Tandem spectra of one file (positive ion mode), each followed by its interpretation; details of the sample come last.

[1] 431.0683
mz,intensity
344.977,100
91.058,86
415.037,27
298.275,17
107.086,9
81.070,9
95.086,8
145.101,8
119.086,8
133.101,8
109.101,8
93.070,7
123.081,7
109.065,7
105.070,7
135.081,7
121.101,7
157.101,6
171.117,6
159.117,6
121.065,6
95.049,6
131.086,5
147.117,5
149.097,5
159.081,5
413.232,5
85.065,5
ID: Fragments with one fitting formula: 171.117 C13H15+, 159.117 C12H15+, 157.101 C12H13+, 147.117 C11H15+, 145.101 C11H13+, 135.081 C9H11O+, 133.101 C10H13+, 131.086 C10H11+, 123.081 C8H11O+, 121.101 C9H13+, 121.065 C8H9O+, 119.086 C9H11+, 109.101 C8H13+, 109.065 C7H9O+, 107.086 C8H11+, 105.070 C8H9+, 95.086 C7H11+, 95.049 C6H7O+, 93.070 C7H9+, 81.070 C6H9+. tR 9.6 min.

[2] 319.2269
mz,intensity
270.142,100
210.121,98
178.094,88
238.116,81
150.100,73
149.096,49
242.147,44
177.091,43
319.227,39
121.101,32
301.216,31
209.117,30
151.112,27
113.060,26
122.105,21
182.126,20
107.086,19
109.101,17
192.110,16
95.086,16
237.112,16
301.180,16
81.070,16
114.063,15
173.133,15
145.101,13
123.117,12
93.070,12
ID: Ion formula C20H31O3+; adduct and structure open. Much of the strong signal is not assigned to this ion. tR 9.6 min.

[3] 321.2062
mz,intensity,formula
195.092,100,
303.195,89,C19H27O3+ (loss of H2O)
109.101,82,C8H13+
321.205,80,precursor
81.070,76,C6H9+
95.086,73,C7H11+
107.086,69,C8H11+
109.065,67,C7H9O+
133.101,63,C10H13+
123.080,63,C8H11O+
145.101,63,C11H13+
119.086,63,C9H11+
121.101,60,C9H13+
159.117,60,C12H15+
93.070,58,C7H9+
173.133,58,C13H17+
147.117,53,C11H15+
135.080,49,C9H11O+
285.185,49,C19H25O2+ (loss of 2 H2O)
187.149,48,C14H19+
149.096,45,C10H13O+
201.128,44,C14H17O+
105.070,43,C8H9+
85.065,43,C5H9O+
257.190,42,C18H25O+ (loss of CH2O2 + H2O)
131.086,39,C10H11+
95.049,38,C6H7O+
161.096,38,C11H13O+
ID: Ion formula C19H29O4+; adduct and structure open. (p = 1.00). tR 9.4 min.

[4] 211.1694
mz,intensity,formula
95.086,100,C7H11+
175.148,62,C13H19+ (loss of 2 H2O)
109.101,55,C8H13+
81.070,51,C6H9+
133.101,35,C10H13+ (loss of C3H10O2)
119.086,35,
83.086,32,C6H11+
211.169,30,precursor
97.101,23,C7H13+
93.070,22,C7H9+
193.159,20,C13H21O+ (loss of H2O)
147.117,16,C11H15+ (loss of C2H8O2)
107.086,16,C8H11+
105.070,14,C8H9+
151.148,14,C11H19+ (loss of C2H4O2)
135.117,14,C10H15+ (loss of C3H8O2)
91.054,14,C7H7+
137.096,13,C9H13O+ (loss of C4H10O)
97.065,12,C6H9O+
149.133,11,C11H17+ (loss of C2H6O2)
79.055,10,C6H7+
111.081,9,C7H11O+
121.101,9,C9H13+ (loss of C4H10O2)
123.080,9,C8H11O+ (loss of C5H12O)
151.112,8,C10H15O+ (loss of C3H8O)
85.065,8,C5H9O+
123.117,8,C9H15+ (loss of C4H8O2)
85.029,7,C4H5O2+
ID: Likely the lipid FA 13:1;O (C13H24O3, [M+H-H2O]+). (p = 0.72). tR 9.4 min.

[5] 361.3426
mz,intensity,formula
298.274,100,C18H36NO2+ (loss of C2H9NO)
129.018,72,
81.070,67,C6H9+
95.086,66,C7H11+
109.101,63,C8H13+
119.085,60,C9H11+
121.101,58,C9H13+
107.086,57,C8H11+
343.190,52,
145.101,50,C11H13+
93.070,48,C7H9+
133.101,48,C10H13+
109.065,46,C7H9O+
83.086,44,C6H11+
283.169,40,
159.117,40,C12H15+
299.259,39,
263.238,39,
329.175,38,
105.070,38,C8H9+
135.081,37,C9H11O+
85.065,36,C5H9O+
157.101,36,
95.049,36,C6H7O+
173.096,35,
245.226,34,
123.117,33,C9H15+
343.227,33,
ID: Best ion formula, uncertain: C20H45N2O3+. Another ion of the same compound would help confirm this. (p = 0.78). tR 9.6 min.

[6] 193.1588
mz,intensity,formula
120.053,100,
175.148,81,C13H19+ (loss of H2O)
193.159,81,precursor
119.049,52,
133.101,41,C10H13+ (loss of C3H8O)
95.086,40,C7H11+ (loss of C6H10O)
119.086,34,C9H11+ (loss of C4H10O)
81.070,27,C6H9+
93.070,25,C7H9+
147.117,25,C11H15+ (loss of C2H6O)
109.101,24,C8H13+ (loss of C5H8O)
107.086,23,C8H11+ (loss of C5H10O)
105.070,21,C8H9+ (loss of C5H12O)
135.117,21,C10H15+ (loss of C3H6O)
91.054,18,C7H7+
149.133,15,C11H17+ (loss of C2H4O)
135.081,12,C9H11O+ (loss of C4H10)
121.101,12,C9H13+ (loss of C4H8O)
109.065,12,C7H9O+ (loss of C6H12)
79.054,9,C6H7+
123.080,8,C8H11O+ (loss of C5H10)
87.044,8,
137.096,7,C9H13O+ (loss of C4H8)
97.065,7,C6H9O+ (loss of C7H12)
111.080,7,C7H11O+ (loss of C6H10)
85.065,6,C5H9O+
175.113,6,
151.112,5,C10H15O+ (loss of C3H6)
ID: Ion formula C13H21O+; adduct and structure open. Possibly formed in the source. (p = 1.00). tR 9.4 min.

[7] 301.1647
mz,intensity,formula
113.060,100,C6H9O2+
149.096,61,C10H13O+
177.091,39,
209.117,38,C12H17O3+ (loss of C3H8O3)
121.101,26,C9H13+
237.112,18,C13H17O4+ (loss of C2H8O2)
241.143,14,C13H21O4+ (loss of C2H4O2)
269.138,9,C14H21O5+ (loss of CH4O)
181.122,8,C11H17O2+
191.107,7,C12H15O2+
ID: C15H25O6+; most likely C15H24O6 as [M+H]+. No structure assigned. (p = 0.88). tR 9.4 min.

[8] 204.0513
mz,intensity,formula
204.051,100,precursor
176.020,32,C6H10NOS2+ (loss of C2H4)
147.989,23,C4H6NOS2+ (loss of C4H8)
175.012,22,
159.989,10,C5H6NOS2+ (loss of C3H8)
144.012,5,
202.036,4,
143.076,3,
138.055,2,
148.025,2,C5H10NS2+ (loss of C3H4O)
128.053,2,C6H10NS+ (loss of C2H4OS)
146.981,2,
119.994,1,C3H6NS2+ (loss of C5H8O)
115.046,1,
174.004,1,C6H8NOS2+ (loss of C2H6)
126.055,1,
ID: Best ion formula, uncertain: C8H14NOS2+. (p = 0.56). tR 9.4 min.

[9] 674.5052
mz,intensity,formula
117.091,100,C6H13O2+
175.133,42,C9H19O3+
115.075,18,C6H11O2+
233.175,14,C12H25O4+
99.080,5,C6H11O+
101.096,4,
291.216,4,
ID: [M+NH4]+ of C33H68O12, probably PPG (11), CC(O)COC(C)COC(C)COC(C)COC(C)COC(C)COC(C)COC(C)COC(C)COC(C)COC(C)CO. Class: Organooxygen compounds. (p = 0.71). tR 9.6 min.
Chance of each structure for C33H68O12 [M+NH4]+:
0.71 PPG (11), CC(O)COC(C)COC(C)COC(C)COC(C)COC(C)COC(C)COC(C)COC(C)COC(C)COC(C)CO
0.29 not listed

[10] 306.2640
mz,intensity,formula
145.122,100,C8H17O2+
289.180,42,
271.170,31,
189.128,12,
143.107,11,C8H15O2+
229.159,11,
288.202,11,
109.065,11,C7H9O+
83.086,10,C6H11+
171.117,8,
289.232,8,
243.175,8,
111.080,8,C7H11O+
133.101,7,C10H13+
119.086,7,C9H11+
95.086,7,C7H11+
121.101,7,C9H13+
145.101,7,C11H13+
185.132,7,
107.086,7,C8H11+
161.097,7,
81.070,6,C6H9+
289.145,6,
288.166,6,
159.117,6,C12H15+
115.039,6,C5H7O3+
173.096,6,
123.080,6,C8H11O+
ID: Best ion formula, uncertain: C16H36NO4+. (p = 0.89). tR 9.5 min.

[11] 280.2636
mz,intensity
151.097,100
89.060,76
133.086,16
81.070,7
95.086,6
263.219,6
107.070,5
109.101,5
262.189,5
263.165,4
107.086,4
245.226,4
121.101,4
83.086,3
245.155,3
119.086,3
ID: Ion formula C18H34NO+; adduct and structure open. Another ion of the same compound would help confirm this. Much of the strong signal is not assigned to this ion. tR 9.6 min.

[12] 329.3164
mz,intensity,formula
268.264,100,C17H34NO+ (loss of C2H7NO)
98.984,19,
329.316,11,precursor
ID: [M+H]+ of C19H40N2O2; a weak lead is N,N-dimethyl-3-(tetradecanoylamino)propan-1-amine oxide, CCCCCCCCCCCCCC(=O)NCCC[N+](C)(C)[O-] or something close to it. Class: Fatty Acyls. (p = 0.57). tR 9.5 min.
Chance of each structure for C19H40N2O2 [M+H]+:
0.57 N,N-dimethyl-3-(tetradecanoylamino)propan-1-amine oxide, CCCCCCCCCCCCCC(=O)NCCC[N+](C)(C)[O-]
0.43 not listed

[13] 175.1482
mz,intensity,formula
175.148,100,precursor
98.984,91,
133.101,52,C10H13+ (loss of C3H6)
119.086,50,C9H11+ (loss of C4H8)
105.070,31,C8H9+ (loss of C5H10)
147.117,27,C11H15+ (loss of C2H4)
93.070,15,C7H9+ (loss of C6H10)
91.054,14,C7H7+ (loss of C6H12)
157.101,12,
81.070,11,C6H9+ (loss of C7H10)
95.086,11,C7H11+ (loss of C6H8)
107.085,7,C8H11+ (loss of C5H8)
133.086,7,
147.081,7,
142.078,6,
129.070,5,
133.065,5,
79.055,5,C6H7+ (loss of C7H12)
131.085,5,C10H11+ (loss of C3H8)
97.065,4,
160.088,3,
117.070,3,
109.101,3,
ID: Ion formula C13H19+; adduct and structure open. Possibly formed in the source. (p = 0.98). tR 9.4 min.

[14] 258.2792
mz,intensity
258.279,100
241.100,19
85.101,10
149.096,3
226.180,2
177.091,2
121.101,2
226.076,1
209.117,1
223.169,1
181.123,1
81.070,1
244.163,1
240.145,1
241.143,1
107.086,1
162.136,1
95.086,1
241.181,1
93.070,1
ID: Best ion formula, uncertain: C16H36NO+. A better scan would help confirm this. tR 9.6 min.

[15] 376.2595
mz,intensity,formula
376.260,100,precursor
302.187,15,C17H24N3O2+ (loss of C4H10O)
293.186,7,C16H25N2O3+ (loss of C5H9N)
309.149,6,
209.129,6,C11H17N2O2+
292.202,6,C16H26N3O2+ (loss of C5H8O)
277.122,5,
341.175,5,
91.054,5,C7H7+
359.186,4,
275.175,3,C16H23N2O2+
107.086,3,C8H11+
95.086,3,C7H11+
119.086,2,C9H11+
121.101,2,C9H13+
358.249,2,C21H32N3O2+ (loss of H2O)
81.070,2,C6H9+
105.070,2,C8H9+
109.101,2,C8H13+
341.212,2,
281.154,2,
313.180,2,
284.293,2,
93.070,2,C7H9+
97.065,2,C6H9O+
133.101,2,C10H13+
359.223,2,
123.081,2,C8H11O+
ID: Best ion formula, uncertain: C21H34N3O3+. (p = 0.76). tR 9.6 min.
Chance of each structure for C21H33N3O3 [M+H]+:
0.15 16-[(aminocarbonyl)hydrazono]stachan-18-oic acid, CC12CCC3C(CCC4C(C)(C(=O)O)CCCC34C)(CC1=NNC(N)=O)C2
0.03 CC12CCC3C(C=C1NNC(N)=O)(CCC1C(C)(C(=O)O)CCCC31C)C2
0.82 not listed

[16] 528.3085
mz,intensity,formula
510.298,100,C27H45NO6P+ (loss of H2O)
112.112,91,C7H14N+
528.311,63,precursor
412.322,60,
430.332,25,C27H44NO3+ (loss of H3PO4)
107.085,16,C8H11+
164.143,14,C11H18N+
93.070,14,C7H9+
95.086,13,C7H11+
126.128,13,C8H16N+
123.080,12,C8H11O+
121.101,12,C9H13+
109.101,11,C8H13+
105.070,11,C8H9+
133.101,11,C10H13+
145.102,10,C11H13+
81.070,10,C6H9+
119.085,10,C9H11+
492.289,10,C27H43NO5P+ (loss of 2 H2O)
109.065,10,C7H9O+
79.055,9,C6H7+
95.049,9,C6H7O+
161.096,9,C11H13O+
111.080,8,C7H11O+
394.309,8,
125.096,8,C8H13O+
97.065,8,C6H9O+
135.081,8,C9H11O+
ID: Best ion formula, uncertain: C27H47NO7P+. (p = 0.88). tR 9.7 min.

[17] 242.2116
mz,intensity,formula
135.081,100,
242.212,84,precursor
107.049,30,C7H7O+
95.086,28,C7H11+
210.186,24,C13H24NO+ (loss of CH4O)
131.107,17,C7H15O2+
81.070,16,C6H9+
109.101,13,C8H13+
225.185,10,C14H25O2+ (loss of NH3)
225.148,10,
133.101,10,C10H13+
175.149,9,C13H19+ (loss of CH9NO2)
83.086,9,C6H11+
119.086,9,C9H11+
107.086,9,C8H11+
93.070,8,C7H9+
122.104,8,
121.101,8,C9H13+
193.123,7,
149.060,6,
147.117,6,C11H15+ (loss of C3H13NO2)
97.065,6,C6H9O+
149.133,6,C11H17+ (loss of C3H11NO2)
182.126,6,
95.049,5,C6H7O+
97.101,5,C7H13+
79.054,5,C6H7+
150.100,4,
ID: Ion formula C14H28NO2+; adduct and structure open. (p = 1.00). tR 9.5 min.

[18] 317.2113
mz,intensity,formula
317.212,100,precursor
299.201,58,C20H27O2+ (loss of H2O)
95.086,43,C7H11+
81.070,39,C6H9+
106.086,36,
145.101,36,C11H13+
109.101,36,C8H13+
107.085,36,C8H11+
119.086,35,C9H11+
299.165,35,
93.070,32,C7H9+
157.101,31,C12H13+
159.117,31,C12H15+
133.101,31,C10H13+
171.117,30,C13H15+
121.101,30,C9H13+
105.070,29,C8H9+
243.139,28,C16H19O2+ (loss of C4H10O)
271.170,27,C18H23O2+ (loss of C2H6O)
131.086,26,C10H11+
285.149,26,
161.096,26,C11H13O+
257.154,25,C17H21O2+ (loss of C3H8O)
109.065,25,C7H9O+
135.081,23,C9H11O+
147.117,23,C11H15+
281.190,23,C20H25O+ (loss of 2 H2O)
173.096,23,C12H13O+
ID: C20H29O3+; most likely C20H28O3 as [M+H]+. No structure assigned. (p = 0.71). tR 9.5 min.

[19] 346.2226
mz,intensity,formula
211.206,100,C14H27O+
240.269,60,
91.054,43,C7H7+
311.165,39,
329.175,35,
81.070,22,C6H9+
95.086,22,C7H11+
107.086,19,C8H11+
121.101,15,C9H13+
167.107,15,C10H15O2+
283.171,15,
109.101,15,C8H13+
265.160,14,
119.086,13,C9H11+
109.065,12,C7H9O+
133.101,12,C10H13+
135.081,12,C9H11O+
149.096,12,C10H13O+
93.070,11,C7H9+
145.101,10,C11H13+
123.117,10,C9H15+
85.101,10,C6H13+
137.096,9,C9H13O+
83.086,9,C6H11+
163.112,8,C11H15O+
111.080,8,C7H11O+
131.086,8,C10H11+
328.197,8,
ID: Best ion formula, uncertain: C17H32NO6+. A better scan would help confirm this. (p = 0.86). tR 9.6 min.

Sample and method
Source given for the study: environmental samples
Instrument: Q Exactive
Preparation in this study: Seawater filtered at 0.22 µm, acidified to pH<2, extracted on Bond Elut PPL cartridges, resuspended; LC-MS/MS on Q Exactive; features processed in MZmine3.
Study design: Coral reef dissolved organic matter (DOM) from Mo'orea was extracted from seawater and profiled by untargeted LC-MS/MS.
Method: Q Exactive LC-MS/MS, PPL extract
Material: seawater DOM (PPL extract)
Setting: coral reef, Mo'orea
Title: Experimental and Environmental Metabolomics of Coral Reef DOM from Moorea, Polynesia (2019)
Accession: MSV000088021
